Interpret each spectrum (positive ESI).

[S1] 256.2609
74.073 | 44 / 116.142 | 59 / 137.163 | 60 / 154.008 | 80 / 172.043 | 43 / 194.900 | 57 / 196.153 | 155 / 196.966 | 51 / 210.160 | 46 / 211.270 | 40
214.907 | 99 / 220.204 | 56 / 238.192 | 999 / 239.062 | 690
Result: Tentative composition C16H34NO+. Much of the strong signal is not assigned to this ion. Retention time: 27.7 min.

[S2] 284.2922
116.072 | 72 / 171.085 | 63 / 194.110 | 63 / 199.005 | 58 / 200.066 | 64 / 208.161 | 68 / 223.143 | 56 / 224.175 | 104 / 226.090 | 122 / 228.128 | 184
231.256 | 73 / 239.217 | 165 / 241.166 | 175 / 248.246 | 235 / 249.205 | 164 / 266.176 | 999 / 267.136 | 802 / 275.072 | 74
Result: Tentative composition C18H38NO+. Much of the strong signal is not assigned to this ion. Retention time: 27.7 min.

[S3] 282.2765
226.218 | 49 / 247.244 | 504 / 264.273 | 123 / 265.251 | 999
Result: Composition C18H36NO+; not identified further. A better scan would help confirm this. Retention time: 27.8 min.

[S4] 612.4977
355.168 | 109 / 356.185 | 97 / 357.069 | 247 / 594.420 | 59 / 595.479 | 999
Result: Composition C32H70NO9+; not identified further. A better scan would help confirm this. Retention time: 27.9 min.

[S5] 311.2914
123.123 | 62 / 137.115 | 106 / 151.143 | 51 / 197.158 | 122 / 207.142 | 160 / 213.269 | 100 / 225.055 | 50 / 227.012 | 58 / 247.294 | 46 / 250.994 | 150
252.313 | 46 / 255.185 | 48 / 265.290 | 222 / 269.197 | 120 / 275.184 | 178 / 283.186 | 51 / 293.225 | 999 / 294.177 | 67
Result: Tentative composition C20H39O2+. Much of the strong signal is not assigned to this ion. Retention time: 28.0 min.

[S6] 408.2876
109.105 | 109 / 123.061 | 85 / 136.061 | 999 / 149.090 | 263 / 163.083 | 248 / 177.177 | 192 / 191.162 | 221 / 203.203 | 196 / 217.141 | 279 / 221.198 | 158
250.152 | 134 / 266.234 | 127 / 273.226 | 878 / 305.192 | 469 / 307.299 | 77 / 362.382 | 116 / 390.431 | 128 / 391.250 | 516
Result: Composition C24H42NO2S+; not identified further. A better scan would help confirm this. Much of the strong signal is not assigned to this ion. Retention time: 28.5 min.

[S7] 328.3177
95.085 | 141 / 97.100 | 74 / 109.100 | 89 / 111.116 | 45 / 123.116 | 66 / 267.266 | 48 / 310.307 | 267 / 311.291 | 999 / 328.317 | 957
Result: Likely NAE 18:0, CCCCCCCCCCCCCCCCCC(=O)NCCO or a close isomer (C20H41NO2, [M+H]+). Likely class: Organonitrogen compounds. Retention time: 28.5 min.
Ranked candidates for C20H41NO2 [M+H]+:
- 70% NAE 18:0, CCCCCCCCCCCCCCCCCC(=O)NCCO
- 30% something else
Annotated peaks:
- 328.317 C20H42NO2+ (precursor)
- 311.291 C20H39O2+ (NH3 lost)
- 310.307 C20H40NO+ (H2O lost)
- 267.266 C18H35O+ (C2H7NO lost)
- 123.116 C9H15+
- 111.116 C8H15+
- 109.100 C8H13+
- 97.100 C7H13+
- 95.085 C7H11+

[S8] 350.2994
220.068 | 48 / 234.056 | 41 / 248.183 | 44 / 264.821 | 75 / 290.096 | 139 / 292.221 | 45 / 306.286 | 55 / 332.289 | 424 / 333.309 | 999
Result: Composition C20H41NNaO2+; not identified further. This ion alone may not settle the call. Retention time: 28.5 min.

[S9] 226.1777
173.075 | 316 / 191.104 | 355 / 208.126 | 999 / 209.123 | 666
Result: Composition C13H24NO2+; not identified further. A better scan would help confirm this. Much of the strong signal is not assigned to this ion. Retention time: 28.5 min.

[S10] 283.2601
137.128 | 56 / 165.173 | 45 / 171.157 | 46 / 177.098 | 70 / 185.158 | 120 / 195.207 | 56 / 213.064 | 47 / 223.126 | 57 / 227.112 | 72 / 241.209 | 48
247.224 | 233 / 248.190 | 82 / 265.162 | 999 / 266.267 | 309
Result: Composition C18H35O2+; not identified further. A better scan would help confirm this. Much of the strong signal is not assigned to this ion. Retention time: 28.8 min.

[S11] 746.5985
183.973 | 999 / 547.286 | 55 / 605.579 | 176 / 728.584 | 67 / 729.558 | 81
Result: Tentative composition C42H85NO7P+. Much of the strong signal is not assigned to this ion. Retention time: 29.5 min.

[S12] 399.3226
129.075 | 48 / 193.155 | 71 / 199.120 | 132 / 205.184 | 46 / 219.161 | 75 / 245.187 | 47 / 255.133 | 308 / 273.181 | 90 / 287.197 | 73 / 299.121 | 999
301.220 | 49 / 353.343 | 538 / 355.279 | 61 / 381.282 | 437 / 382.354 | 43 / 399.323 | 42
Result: Tentative composition C27H43O2+. A better scan would help confirm this. Much of the strong signal is not assigned to this ion. Retention time: 29.5 min.

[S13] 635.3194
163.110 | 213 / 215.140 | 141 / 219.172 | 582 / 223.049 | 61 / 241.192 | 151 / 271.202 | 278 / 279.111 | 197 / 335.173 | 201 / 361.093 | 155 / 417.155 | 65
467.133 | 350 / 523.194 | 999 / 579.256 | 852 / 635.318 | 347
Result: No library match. Formula: undetermined. Precursor loses C4H8 to 579.256. By mass alone: 163.110 C11H15O+. Retention time: 29.6 min.

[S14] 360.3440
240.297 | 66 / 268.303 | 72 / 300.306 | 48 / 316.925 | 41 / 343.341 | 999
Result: Tentative composition C21H46NO3+. Retention time: 30.0 min.

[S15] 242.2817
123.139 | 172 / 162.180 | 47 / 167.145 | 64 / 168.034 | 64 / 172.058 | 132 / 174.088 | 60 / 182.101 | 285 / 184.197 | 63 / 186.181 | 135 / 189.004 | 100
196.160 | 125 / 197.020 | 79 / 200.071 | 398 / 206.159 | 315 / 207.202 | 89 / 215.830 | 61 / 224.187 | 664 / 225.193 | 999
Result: Tentative composition C16H36N+. Much of the strong signal is not assigned to this ion. Retention time: 30.2 min.

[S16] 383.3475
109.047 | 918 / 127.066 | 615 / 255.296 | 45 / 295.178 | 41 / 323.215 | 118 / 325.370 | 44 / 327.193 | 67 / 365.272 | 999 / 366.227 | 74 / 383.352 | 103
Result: Composition C24H47O3+; not identified further. A better scan would help confirm this. Much of the strong signal is not assigned to this ion. Retention time: 30.5 min.

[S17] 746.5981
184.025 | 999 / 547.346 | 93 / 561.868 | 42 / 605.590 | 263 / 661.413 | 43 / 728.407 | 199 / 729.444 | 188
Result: Tentative composition C42H85NO7P+. Retention time: 30.6 min.
Annotated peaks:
- 184.025 C8H9O3P+•

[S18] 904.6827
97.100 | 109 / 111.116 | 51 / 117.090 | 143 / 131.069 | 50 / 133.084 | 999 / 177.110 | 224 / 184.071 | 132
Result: [M+NH4]+ of C46H94O15; a weak lead is CCCCCCCCCCCCCCCCCCOCCOCCOCCOCCOCCOCCOCCOCCOCCOCCOCCOCCOCCOCCO or something close to it. Retention time: 30.7 min.
Ranked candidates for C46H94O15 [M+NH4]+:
- 34% CCCCCCCCCCCCCCCCCCOCCOCCOCCOCCOCCOCCOCCOCCOCCOCCOCCOCCOCCOCCO
- 66% something else
Annotated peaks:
- 184.071 C9H12O4+•
- 177.110 C8H17O4+
- 133.084 C6H13O3+
- 131.069 C6H11O3+
- 117.090 C6H13O2+
- 111.116 C8H15+
- 97.100 C7H13+

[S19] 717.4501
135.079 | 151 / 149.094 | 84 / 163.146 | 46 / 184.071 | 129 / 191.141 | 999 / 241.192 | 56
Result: Likely Antioxidant TH-1790, Cc1cc(C(C)(C)C)c(O)c(C)c1Cn1c(=O)n(Cc2c(C)cc(C(C)(C)C)c(O)c2C)c(=O)n(Cc2c(C)cc(C(C)(C)C)c(O)c2C)c1=O or a close isomer (C42H57N3O6, [M+NH4]+). Retention time: 30.8 min.
Ranked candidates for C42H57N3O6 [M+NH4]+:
- 41% Antioxidant TH-1790, Cc1cc(C(C)(C)C)c(O)c(C)c1Cn1c(=O)n(Cc2c(C)cc(C(C)(C)C)c(O)c2C)c(=O)n(Cc2c(C)cc(C(C)(C)C)c(O)c2C)c1=O
- 59% something else
Annotated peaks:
- 241.192 C18H25+
- 191.141 C13H19O+
- 184.071 C9H12O4+•
- 163.146 C12H19+
- 149.094 C10H13O+
- 135.079 C9H11O+

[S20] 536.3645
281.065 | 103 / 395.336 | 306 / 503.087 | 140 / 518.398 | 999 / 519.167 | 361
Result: Composition C27H55NO7P+; not identified further. A better scan would help confirm this. Much of the strong signal is not assigned to this ion. Retention time: 30.8 min.

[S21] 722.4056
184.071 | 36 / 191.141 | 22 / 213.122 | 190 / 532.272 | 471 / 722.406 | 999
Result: Tentatively Antioxidant TH-1790, Cc1cc(C(C)(C)C)c(O)c(C)c1Cn1c(=O)n(Cc2c(C)cc(C(C)(C)C)c(O)c2C)c(=O)n(Cc2c(C)cc(C(C)(C)C)c(O)c2C)c1=O (C42H57N3O6, [M+Na]+). Likely class: Benzene and substituted derivatives. Retention time: 30.9 min.
Ranked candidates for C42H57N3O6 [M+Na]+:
- 57% Antioxidant TH-1790, Cc1cc(C(C)(C)C)c(O)c(C)c1Cn1c(=O)n(Cc2c(C)cc(C(C)(C)C)c(O)c2C)c(=O)n(Cc2c(C)cc(C(C)(C)C)c(O)c2C)c1=O
- 4% CCc1cc(Cn2c(=O)n(Cc3cc(CC)c(O)c(C(C)(C)C)c3)c(=O)n(Cc3cc(CC)c(O)c(C(C)(C)C)c3)c2=O)cc(C(C)(C)C)c1O
- 4% CC(C)c1cc(Cn2c(=O)n(Cc3cc(C(C)C)c(O)c(C(C)C)c3)c(=O)n(Cc3cc(C(C)C)c(O)c(C(C)C)c3)c2=O)cc(C(C)C)c1O
- 35% something else
Annotated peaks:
- 722.406 C42H57N3NaO6+ (precursor)
- 532.272 C29H39N3NaO5+
- 213.122 C13H18NaO+
- 191.141 C13H19O+
- 184.071 C10H11NNaO+

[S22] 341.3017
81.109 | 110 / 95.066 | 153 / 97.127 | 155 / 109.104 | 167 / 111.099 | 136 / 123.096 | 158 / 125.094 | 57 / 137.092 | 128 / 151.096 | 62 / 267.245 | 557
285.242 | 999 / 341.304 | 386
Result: Composition C21H41O3+; not identified further. A better scan would help confirm this. Much of the strong signal is not assigned to this ion. Retention time: 31.2 min.

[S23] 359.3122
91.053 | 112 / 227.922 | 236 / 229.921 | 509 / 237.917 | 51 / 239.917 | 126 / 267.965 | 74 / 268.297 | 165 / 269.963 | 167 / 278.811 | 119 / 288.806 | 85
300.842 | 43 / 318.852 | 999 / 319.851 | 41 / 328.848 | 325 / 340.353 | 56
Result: Composition C21H43O4+; not identified further. This ion alone may not settle the call. Much of the strong signal is not assigned to this ion. Retention time: 31.2 min.

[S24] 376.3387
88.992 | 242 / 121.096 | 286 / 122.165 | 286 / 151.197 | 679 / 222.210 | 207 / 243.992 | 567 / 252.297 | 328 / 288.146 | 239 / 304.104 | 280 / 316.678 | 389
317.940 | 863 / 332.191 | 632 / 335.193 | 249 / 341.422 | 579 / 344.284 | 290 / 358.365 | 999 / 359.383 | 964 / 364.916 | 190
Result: Tentative composition C21H46NO4+. Much of the strong signal is not assigned to this ion. Retention time: 31.3 min.

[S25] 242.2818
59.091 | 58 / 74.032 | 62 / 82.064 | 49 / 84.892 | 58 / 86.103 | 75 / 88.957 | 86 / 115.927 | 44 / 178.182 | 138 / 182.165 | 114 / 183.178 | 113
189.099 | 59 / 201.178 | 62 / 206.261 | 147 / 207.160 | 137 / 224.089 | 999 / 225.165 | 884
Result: Tentative composition C16H36N+. Much of the strong signal is not assigned to this ion. Retention time: 31.3 min.

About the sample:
Species: Homo sapiens
Acquired on: LTQ Orbitrap Velos
Sample: treatment: pandemic H1N1 influenza virus (Cal04); method: lipidomics LC-MS/MS, positive mode, C18 column, LTQ Orbitrap Velos; extract: MPLEx chloroform/methanol, organic phase (lipids); strain: Calu-3; time: 12 h; material: cultured lung cells, lipid extract
Data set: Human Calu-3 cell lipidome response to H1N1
